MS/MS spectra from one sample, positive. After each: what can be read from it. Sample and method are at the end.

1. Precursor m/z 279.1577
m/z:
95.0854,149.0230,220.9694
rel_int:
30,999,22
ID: Ion C16H23O4+, likely [M+H]+ of C16H22O4; structure open. Elutes at 14.1 min.
Ranked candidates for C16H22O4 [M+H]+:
  Dibutyl phthalate, CCCCOC(=O)c1ccccc1C(=O)OCCCC (0.30)
  Diisobutyl phthalate, CC(C)COC(=O)c1ccccc1C(=O)OCC(C)C (0.11)
  MEHP, CCCCC(CC)COC(=O)c1ccccc1C(=O)O (0.08)
  Octyl hydrogen phthalate, CCCCCCCCOC(=O)c1ccccc1C(=O)O (0.05)
  something else (0.46)
Peaks:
  149.0230: C8H5O3+

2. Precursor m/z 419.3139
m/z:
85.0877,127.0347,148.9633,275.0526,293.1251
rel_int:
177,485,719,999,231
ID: Ion formula probably C26H43O4+. Some main peaks are unassigned, so the spectrum may be mixed. Elutes at 14.1 min.

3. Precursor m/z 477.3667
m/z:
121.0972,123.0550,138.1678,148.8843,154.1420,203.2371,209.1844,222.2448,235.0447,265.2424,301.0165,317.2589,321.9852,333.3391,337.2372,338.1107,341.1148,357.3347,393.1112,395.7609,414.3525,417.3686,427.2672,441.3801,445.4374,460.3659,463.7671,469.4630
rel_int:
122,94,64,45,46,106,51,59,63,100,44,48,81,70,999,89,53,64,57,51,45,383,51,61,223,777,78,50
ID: Ion formula probably C28H49N2O4+. Elutes at 14.2 min.
Peaks:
  460.3659: C28H48N2O3+•
  357.3347: C22H45O3+
  337.2372: C20H33O4+
  317.2589: C20H33N2O+
  123.0550: C6H7N2O+
  121.0972: C4H13N2O2+

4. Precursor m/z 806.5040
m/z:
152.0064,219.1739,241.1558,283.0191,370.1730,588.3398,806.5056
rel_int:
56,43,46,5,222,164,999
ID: Tentatively CC(C)Cc1cc(Cn2c(=O)n(Cc3cc(CC(C)C)c(O)c(C(C)(C)C)c3)c(=O)n(Cc3cc(CC(C)C)c(O)c(C(C)(C)C)c3)c2=O)cc(C(C)(C)C)c1O or a related isomer (C48H69N3O6, [M+Na]+). Elutes at 14.2 min.
Ranked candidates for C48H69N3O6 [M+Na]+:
  Irganox 3114, CC(C)(C)c1cc(Cn2c(=O)n(Cc3cc(C(C)(C)C)c(O)c(C(C)(C)C)c3)c(=O)n(Cc3cc(C(C)(C)C)c(O)c(C(C)(C)C)c3)c2=O)cc(C(C)(C)C)c1O (0.30)
  CC(C)Cc1cc(Cn2c(=O)n(Cc3cc(CC(C)C)c(O)c(C(C)(C)C)c3)c(=O)n(Cc3cc(CC(C)C)c(O)c(C(C)(C)C)c3)c2=O)cc(C(C)(C)C)c1O (0.03)
  something else (0.67)
Peaks:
  806.5056: C48H69N3NaO6+ (precursor)
  370.1730: C18H25N3NaO4+
  241.1558: C15H22NaO+
  219.1739: C15H23O+
  152.0064: C3H3N3NaO3+

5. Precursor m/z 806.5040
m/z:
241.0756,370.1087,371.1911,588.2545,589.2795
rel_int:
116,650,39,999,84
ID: Ion formula probably C48H69N3NaO6+. This scan alone may not settle the call. Elutes at 14.2 min.

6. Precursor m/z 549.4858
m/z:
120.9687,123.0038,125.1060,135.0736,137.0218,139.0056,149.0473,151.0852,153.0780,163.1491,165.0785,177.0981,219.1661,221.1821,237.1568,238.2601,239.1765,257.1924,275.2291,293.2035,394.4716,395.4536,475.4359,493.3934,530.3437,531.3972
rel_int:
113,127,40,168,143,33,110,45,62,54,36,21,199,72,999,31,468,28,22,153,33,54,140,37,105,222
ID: Ion formula C35H65O4+; adduct and structure open. This scan alone may not settle the call. Some main peaks are unassigned, so the spectrum may be mixed. Elutes at 14.4 min.

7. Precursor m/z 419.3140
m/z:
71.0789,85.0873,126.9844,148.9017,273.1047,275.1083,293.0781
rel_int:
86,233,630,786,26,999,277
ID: Ion formula C26H43O4+; adduct and structure open. This scan alone may not settle the call. Some main peaks are unassigned, so the spectrum may be mixed. Elutes at 14.5 min.

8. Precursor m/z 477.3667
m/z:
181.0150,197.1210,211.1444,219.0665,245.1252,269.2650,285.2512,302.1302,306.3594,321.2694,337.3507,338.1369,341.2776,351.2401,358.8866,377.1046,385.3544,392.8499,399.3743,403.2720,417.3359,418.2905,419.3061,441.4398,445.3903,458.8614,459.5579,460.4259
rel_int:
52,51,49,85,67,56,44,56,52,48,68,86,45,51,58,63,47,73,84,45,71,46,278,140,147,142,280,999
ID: Ion formula probably C28H49N2O4+. This scan alone may not settle the call. Elutes at 14.5 min.

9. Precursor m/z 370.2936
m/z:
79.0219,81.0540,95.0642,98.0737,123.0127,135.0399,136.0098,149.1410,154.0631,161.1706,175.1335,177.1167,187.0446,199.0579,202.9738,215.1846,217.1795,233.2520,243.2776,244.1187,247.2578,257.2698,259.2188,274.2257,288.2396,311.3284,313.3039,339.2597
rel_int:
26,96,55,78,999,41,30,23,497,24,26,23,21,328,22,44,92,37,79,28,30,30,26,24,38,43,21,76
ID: Ion formula probably C21H40NO4+. This scan alone may not settle the call. Elutes at 14.6 min.

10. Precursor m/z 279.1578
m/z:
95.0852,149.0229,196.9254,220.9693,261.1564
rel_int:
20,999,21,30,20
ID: Ion C16H23O4+, likely [M+H]+ of C16H22O4; structure open. Elutes at 14.6 min.
Ranked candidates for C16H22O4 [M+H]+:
  Dibutyl phthalate, CCCCOC(=O)c1ccccc1C(=O)OCCCC (0.30)
  Diisobutyl phthalate, CC(C)COC(=O)c1ccccc1C(=O)OCC(C)C (0.11)
  MEHP, CCCCC(CC)COC(=O)c1ccccc1C(=O)O (0.08)
  Octyl hydrogen phthalate, CCCCCCCCOC(=O)c1ccccc1C(=O)O (0.05)
  something else (0.46)
Peaks:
  149.0229: C8H5O3+

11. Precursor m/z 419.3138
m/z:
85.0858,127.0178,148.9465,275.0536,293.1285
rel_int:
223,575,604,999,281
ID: Ion formula C26H43O4+; adduct and structure open. This scan alone may not settle the call. Some main peaks are unassigned, so the spectrum may be mixed. Elutes at 14.7 min.

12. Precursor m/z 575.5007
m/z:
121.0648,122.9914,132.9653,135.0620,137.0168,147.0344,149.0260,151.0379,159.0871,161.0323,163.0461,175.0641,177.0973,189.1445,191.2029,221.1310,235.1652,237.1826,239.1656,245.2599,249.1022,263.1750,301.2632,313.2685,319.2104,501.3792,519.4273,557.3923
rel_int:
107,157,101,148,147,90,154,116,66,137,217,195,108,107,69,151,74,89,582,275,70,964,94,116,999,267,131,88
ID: Ion formula C37H67O4+; adduct and structure open. This scan alone may not settle the call. Some main peaks are unassigned, so the spectrum may be mixed. Elutes at 14.8 min.

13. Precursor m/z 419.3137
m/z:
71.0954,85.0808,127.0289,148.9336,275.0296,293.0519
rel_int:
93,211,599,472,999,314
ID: Ion formula probably C26H43O4+. This scan alone may not settle the call. Some main peaks are unassigned, so the spectrum may be mixed. Elutes at 15.0 min.

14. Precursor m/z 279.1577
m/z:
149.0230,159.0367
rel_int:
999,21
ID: Ion C16H23O4+, likely [M+H]+ of C16H22O4; structure open. Elutes at 15.0 min.
Ranked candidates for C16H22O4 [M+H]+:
  Diisobutyl phthalate, CC(C)COC(=O)c1ccccc1C(=O)OCC(C)C (0.29)
  Dibutyl phthalate, CCCCOC(=O)c1ccccc1C(=O)OCCCC (0.08)
  Octyl hydrogen phthalate, CCCCCCCCOC(=O)c1ccccc1C(=O)O (0.07)
  something else (0.56)
Peaks:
  149.0230: C8H5O3+

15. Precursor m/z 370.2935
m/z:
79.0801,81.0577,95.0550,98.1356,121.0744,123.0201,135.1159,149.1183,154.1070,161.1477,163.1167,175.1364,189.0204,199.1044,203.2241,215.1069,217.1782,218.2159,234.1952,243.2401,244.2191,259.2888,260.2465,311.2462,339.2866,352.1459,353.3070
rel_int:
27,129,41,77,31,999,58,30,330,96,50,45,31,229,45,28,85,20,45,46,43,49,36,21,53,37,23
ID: Ion formula probably C21H40NO4+. This scan alone may not settle the call. Elutes at 15.0 min.

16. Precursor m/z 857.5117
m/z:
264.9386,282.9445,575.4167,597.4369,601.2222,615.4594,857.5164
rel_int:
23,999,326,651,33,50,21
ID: Probably PI 34:2, C43H79O13P, as [M+Na]+. This scan alone may not settle the call. Elutes at 15.1 min.
Peaks:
  857.5164: C43H79NaO13P+ (precursor)
  575.4167: C33H61NaO4P+
  282.9445: C4H5NaO11P+

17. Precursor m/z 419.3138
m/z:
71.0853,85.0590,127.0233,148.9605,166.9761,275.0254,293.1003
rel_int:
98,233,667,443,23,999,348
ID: Ion formula probably C26H43O4+. This scan alone may not settle the call. Some main peaks are unassigned, so the spectrum may be mixed. Elutes at 15.1 min.

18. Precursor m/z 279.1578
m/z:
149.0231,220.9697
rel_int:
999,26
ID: Ion C16H23O4+, likely [M+H]+ of C16H22O4; structure open. Elutes at 15.1 min.
Ranked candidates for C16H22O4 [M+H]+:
  Diisobutyl phthalate, CC(C)COC(=O)c1ccccc1C(=O)OCC(C)C (0.29)
  Dibutyl phthalate, CCCCOC(=O)c1ccccc1C(=O)OCCCC (0.07)
  Octyl hydrogen phthalate, CCCCCCCCOC(=O)c1ccccc1C(=O)O (0.05)
  something else (0.59)
Peaks:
  149.0231: C8H5O3+

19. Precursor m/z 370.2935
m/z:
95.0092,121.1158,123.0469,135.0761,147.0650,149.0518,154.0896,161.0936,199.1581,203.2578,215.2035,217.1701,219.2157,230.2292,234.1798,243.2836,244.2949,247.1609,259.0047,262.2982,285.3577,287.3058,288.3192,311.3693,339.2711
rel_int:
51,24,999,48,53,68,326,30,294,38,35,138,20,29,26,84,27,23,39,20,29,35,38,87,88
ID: Ion formula probably C21H40NO4+. This scan alone may not settle the call. Elutes at 15.2 min.

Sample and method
Organism or sample type: Homo sapiens
Mass spectrometer: LTQ Velos ETD
Sample: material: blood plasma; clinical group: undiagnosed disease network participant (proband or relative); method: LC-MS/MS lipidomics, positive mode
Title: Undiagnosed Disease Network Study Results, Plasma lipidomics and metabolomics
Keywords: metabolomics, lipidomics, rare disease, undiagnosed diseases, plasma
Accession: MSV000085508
